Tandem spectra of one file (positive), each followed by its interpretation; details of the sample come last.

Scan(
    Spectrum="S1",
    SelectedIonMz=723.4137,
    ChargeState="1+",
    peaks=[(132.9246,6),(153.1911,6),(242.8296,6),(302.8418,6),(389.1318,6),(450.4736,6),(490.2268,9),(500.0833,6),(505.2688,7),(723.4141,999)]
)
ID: Best ion formula, uncertain: C33H64NaO15+. This ion alone may not settle the call. tR 469 s.

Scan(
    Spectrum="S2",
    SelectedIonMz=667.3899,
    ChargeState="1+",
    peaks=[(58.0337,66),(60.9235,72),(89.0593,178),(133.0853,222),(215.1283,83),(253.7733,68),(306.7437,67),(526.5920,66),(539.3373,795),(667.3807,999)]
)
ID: Fragments with one fitting formula: 89.0593 C4H9O2+. Often a marker: 89.0593 (polyethylene glycol unit); isomers are possible. tR 470 s.

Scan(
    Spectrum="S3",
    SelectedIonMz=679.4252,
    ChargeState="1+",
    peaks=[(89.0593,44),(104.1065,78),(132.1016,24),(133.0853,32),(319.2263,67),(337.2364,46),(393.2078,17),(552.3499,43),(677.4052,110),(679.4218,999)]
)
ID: Fragments with one fitting formula: 132.1016 C6H14NO2+, 104.1065 C5H14NO+, 89.0593 C4H9O2+. Often a marker: 104.1065 (choline), 89.0593 (polyethylene glycol unit); isomers are possible. tR 487 s.

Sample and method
Source given for the study: environmental samples
Instrument: LTQ Orbitrap Elite
Material: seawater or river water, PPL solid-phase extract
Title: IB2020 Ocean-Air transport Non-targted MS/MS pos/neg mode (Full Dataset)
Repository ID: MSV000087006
